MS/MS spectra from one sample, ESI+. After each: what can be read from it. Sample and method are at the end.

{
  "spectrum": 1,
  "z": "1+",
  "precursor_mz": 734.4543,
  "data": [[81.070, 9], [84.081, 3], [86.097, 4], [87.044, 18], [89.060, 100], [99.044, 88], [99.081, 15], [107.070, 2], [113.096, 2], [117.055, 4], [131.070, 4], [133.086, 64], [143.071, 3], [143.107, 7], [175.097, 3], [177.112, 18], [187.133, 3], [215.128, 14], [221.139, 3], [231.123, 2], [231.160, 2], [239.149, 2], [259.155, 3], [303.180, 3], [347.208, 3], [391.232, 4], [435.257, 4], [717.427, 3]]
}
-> By mass alone: 143.107 C8H15O2+, 133.086 C6H13O3+, 99.081 C6H11O+, 99.044 C5H7O2+, 89.060 C4H9O2+, 87.044 C4H7O2+, 81.070 C6H9+. Retention 6.9 min.

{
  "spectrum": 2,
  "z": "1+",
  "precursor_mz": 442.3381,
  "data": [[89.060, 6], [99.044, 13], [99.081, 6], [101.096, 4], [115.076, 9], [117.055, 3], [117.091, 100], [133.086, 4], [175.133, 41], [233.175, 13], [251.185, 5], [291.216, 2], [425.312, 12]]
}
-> By mass alone: 117.091 C6H13O2+, 115.076 C6H11O2+, 99.081 C6H11O+, 99.044 C5H7O2+, 89.060 C4H9O2+. Retention 7.1 min.

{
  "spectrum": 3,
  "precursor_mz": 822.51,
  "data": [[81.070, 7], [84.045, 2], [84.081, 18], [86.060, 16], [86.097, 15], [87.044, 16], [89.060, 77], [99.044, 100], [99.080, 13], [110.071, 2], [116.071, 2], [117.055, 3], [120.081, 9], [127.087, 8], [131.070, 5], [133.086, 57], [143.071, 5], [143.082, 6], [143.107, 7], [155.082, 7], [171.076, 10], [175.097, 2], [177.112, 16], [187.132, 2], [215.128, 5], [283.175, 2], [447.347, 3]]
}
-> By mass alone: 171.076 C7H11N2O3+, 155.082 C7H11N2O2+, 143.107 C8H15O2+, 143.082 C6H11N2O2+, 133.086 C6H13O3+, 131.070 C6H11O3+, 127.087 C6H11N2O+, 120.081 C8H10N+, 99.080 C6H11O+, 99.044 C5H7O2+, 89.060 C4H9O2+, 87.044 C4H7O2+, 86.097 C5H12N+, 86.060 C4H8NO+, 84.081 C5H10N+, 81.070 C6H9+. Retention 7.1 min.

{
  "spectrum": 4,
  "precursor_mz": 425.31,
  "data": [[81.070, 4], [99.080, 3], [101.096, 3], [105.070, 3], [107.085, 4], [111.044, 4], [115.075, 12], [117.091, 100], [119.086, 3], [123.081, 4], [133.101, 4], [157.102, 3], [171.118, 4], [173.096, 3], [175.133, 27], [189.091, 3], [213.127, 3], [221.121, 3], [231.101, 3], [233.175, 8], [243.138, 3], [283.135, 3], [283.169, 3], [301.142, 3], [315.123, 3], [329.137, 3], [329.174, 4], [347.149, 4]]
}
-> By mass alone: 117.091 C6H13O2+, 115.075 C6H11O2+. Retention 7.0 min.

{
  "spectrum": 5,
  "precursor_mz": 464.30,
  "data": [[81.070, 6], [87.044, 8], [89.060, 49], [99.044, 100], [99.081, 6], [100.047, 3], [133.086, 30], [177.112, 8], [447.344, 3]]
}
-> By mass alone: 133.086 C6H13O3+, 99.081 C6H11O+, 99.044 C5H7O2+, 89.060 C4H9O2+, 87.044 C4H7O2+, 81.070 C6H9+. Retention 7.2 min.

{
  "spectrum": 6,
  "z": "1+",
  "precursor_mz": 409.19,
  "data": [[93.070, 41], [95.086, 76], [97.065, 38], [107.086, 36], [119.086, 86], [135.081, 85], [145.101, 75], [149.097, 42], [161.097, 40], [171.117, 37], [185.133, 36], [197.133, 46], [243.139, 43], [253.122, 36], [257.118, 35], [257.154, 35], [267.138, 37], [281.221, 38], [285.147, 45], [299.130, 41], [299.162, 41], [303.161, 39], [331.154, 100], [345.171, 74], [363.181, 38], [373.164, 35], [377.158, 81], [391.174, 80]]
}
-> Probably not a sample metabolite as such: calcium adduct ion, CaC17H36NO5Cl+. A better scan would help confirm this. (p = 0.79). Retention 7.2 min.

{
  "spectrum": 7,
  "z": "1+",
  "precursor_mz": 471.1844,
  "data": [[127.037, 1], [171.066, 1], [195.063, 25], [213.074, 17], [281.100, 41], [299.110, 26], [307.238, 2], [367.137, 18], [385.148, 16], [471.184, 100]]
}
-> No confident match or formula. Retention 7.2 min.

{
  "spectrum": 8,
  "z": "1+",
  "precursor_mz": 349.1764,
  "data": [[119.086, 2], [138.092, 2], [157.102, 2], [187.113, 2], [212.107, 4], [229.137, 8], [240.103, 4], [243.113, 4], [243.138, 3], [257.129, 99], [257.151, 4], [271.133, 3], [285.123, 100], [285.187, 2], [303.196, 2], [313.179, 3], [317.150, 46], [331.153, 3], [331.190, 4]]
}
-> No annotation. Retention 7.0 min.

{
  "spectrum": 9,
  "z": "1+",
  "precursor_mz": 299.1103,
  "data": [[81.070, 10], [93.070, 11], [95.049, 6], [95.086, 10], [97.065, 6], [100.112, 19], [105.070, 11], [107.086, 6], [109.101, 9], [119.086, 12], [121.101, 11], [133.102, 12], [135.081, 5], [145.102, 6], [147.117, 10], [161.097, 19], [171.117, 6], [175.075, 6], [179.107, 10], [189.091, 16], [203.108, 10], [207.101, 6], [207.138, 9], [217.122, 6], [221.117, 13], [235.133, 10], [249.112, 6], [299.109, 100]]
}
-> By mass alone: 171.117 C13H15+, 147.117 C11H15+, 145.102 C11H13+, 135.081 C9H11O+, 133.102 C10H13+, 121.101 C9H13+, 119.086 C9H11+, 109.101 C8H13+, 107.086 C8H11+, 105.070 C8H9+, 97.065 C6H9O+, 95.086 C7H11+, 95.049 C6H7O+, 93.070 C7H9+, 81.070 C6H9+. Retention 7.2 min.

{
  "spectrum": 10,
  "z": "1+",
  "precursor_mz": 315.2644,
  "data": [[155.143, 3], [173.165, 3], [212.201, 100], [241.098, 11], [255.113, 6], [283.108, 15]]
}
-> Unknown. Retention 7.1 min.

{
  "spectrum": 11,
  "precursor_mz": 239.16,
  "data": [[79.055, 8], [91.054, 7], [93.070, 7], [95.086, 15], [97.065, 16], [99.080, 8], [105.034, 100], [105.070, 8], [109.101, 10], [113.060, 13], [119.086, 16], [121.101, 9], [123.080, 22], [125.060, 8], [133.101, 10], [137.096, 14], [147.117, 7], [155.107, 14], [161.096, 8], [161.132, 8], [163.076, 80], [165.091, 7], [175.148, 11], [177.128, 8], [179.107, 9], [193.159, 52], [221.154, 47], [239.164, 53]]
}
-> By mass alone: 99.080 C6H11O+. Retention 7.2 min.

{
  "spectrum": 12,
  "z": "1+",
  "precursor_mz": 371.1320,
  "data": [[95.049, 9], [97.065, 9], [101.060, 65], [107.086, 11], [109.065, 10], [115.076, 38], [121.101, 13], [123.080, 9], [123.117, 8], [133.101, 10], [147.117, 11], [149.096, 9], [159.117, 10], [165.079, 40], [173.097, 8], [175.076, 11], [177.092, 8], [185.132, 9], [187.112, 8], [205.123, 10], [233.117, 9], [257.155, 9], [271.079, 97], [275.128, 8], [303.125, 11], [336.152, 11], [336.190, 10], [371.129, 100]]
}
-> By mass alone: 159.117 C12H15+, 149.096 C10H13O+, 147.117 C11H15+, 133.101 C10H13+, 123.117 C9H15+, 123.080 C8H11O+, 121.101 C9H13+, 115.076 C6H11O2+, 109.065 C7H9O+, 107.086 C8H11+, 101.060 C5H9O2+, 97.065 C6H9O+, 95.049 C6H7O+. Retention 7.1 min.

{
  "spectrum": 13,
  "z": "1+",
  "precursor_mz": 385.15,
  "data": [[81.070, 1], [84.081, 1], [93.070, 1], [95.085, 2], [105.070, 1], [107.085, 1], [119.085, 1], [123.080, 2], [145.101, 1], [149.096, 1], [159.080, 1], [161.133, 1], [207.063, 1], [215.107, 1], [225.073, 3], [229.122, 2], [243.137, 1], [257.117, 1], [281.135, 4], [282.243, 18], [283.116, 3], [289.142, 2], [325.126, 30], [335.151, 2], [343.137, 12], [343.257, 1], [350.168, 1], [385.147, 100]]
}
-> By mass alone: 123.080 C8H11O+, 95.085 C7H11+. Retention 7.1 min.

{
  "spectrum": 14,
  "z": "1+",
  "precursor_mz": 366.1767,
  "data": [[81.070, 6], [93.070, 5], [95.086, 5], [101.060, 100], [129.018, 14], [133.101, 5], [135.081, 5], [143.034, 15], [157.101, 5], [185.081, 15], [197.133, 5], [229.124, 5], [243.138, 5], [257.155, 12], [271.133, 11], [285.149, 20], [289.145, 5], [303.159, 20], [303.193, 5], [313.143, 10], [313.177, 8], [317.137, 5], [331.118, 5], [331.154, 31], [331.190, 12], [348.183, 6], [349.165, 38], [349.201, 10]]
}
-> By mass alone: 143.034 C6H7O4+, 129.018 C5H5O4+, 101.060 C5H9O2+, 81.070 C6H9+. Retention 7.0 min.

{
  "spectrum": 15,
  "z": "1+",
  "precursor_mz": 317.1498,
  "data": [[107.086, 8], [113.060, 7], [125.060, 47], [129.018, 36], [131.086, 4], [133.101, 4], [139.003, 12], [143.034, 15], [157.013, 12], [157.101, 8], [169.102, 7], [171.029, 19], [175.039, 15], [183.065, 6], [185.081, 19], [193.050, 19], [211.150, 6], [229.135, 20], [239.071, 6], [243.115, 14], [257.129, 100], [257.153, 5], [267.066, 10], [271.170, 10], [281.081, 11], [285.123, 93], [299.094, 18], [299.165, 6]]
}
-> By mass alone: 169.102 C13H13+, 157.101 C12H13+, 143.034 C6H7O4+, 129.018 C5H5O4+, 125.060 C7H9O2+, 113.060 C6H9O2+, 107.086 C8H11+. Retention 7.0 min.

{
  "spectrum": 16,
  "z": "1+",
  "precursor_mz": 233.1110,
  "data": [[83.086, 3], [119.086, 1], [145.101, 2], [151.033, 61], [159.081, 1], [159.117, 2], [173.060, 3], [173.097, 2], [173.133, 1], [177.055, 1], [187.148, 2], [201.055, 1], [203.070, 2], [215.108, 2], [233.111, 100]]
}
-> Unknown. Retention 7.1 min.

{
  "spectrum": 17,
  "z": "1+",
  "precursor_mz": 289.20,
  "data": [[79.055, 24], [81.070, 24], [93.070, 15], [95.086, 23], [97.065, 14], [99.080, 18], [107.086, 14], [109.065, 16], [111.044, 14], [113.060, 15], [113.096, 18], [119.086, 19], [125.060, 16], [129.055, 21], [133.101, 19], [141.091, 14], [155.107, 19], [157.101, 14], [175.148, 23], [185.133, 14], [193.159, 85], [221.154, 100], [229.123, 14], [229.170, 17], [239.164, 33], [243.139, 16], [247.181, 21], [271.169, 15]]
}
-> By mass alone: 157.101 C12H13+, 155.107 C9H15O2+, 141.091 C8H13O2+, 133.101 C10H13+, 129.055 C6H9O3+, 119.086 C9H11+, 113.096 C7H13O+, 113.060 C6H9O2+, 107.086 C8H11+, 99.080 C6H11O+, 97.065 C6H9O+, 95.086 C7H11+, 93.070 C7H9+, 81.070 C6H9+, 79.055 C6H7+. Retention 7.2 min.

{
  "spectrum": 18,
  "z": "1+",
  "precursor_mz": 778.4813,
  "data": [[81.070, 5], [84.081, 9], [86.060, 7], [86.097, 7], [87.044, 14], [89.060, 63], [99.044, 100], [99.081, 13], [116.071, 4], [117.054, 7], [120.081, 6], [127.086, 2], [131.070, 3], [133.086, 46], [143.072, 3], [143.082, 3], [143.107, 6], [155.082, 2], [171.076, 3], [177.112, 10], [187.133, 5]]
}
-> By mass alone: 143.107 C8H15O2+, 133.086 C6H13O3+, 120.081 C8H10N+, 117.054 C5H9O3+, 99.081 C6H11O+, 99.044 C5H7O2+, 89.060 C4H9O2+, 87.044 C4H7O2+, 86.097 C5H12N+, 86.060 C4H8NO+, 84.081 C5H10N+, 81.070 C6H9+. Retention 7.0 min.

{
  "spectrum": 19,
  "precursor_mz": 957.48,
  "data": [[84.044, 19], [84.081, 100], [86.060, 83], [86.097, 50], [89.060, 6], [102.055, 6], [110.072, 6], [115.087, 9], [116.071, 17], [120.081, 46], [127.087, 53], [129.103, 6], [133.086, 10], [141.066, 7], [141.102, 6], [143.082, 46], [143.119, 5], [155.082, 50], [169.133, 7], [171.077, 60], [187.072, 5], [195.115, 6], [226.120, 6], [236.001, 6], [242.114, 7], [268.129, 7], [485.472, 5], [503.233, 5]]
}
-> By mass alone: 171.077 C7H11N2O3+, 155.082 C7H11N2O2+, 143.082 C6H11N2O2+, 141.102 C7H13N2O+, 141.066 C6H9N2O2+, 133.086 C6H13O3+, 129.103 C6H13N2O+, 127.087 C6H11N2O+, 120.081 C8H10N+, 116.071 C5H10NO2+, 115.087 C5H11N2O+, 110.072 C5H8N3+, 102.055 C4H8NO2+, 89.060 C4H9O2+, 86.097 C5H12N+, 86.060 C4H8NO+, 84.081 C5H10N+, 84.044 C4H6NO+. Retention 7.2 min.

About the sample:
Source given for the study: environmental samples
Acquired on: Q Exactive
Extract: solid-phase extraction (PPL)
Setting: coral reef, Moorea
Material: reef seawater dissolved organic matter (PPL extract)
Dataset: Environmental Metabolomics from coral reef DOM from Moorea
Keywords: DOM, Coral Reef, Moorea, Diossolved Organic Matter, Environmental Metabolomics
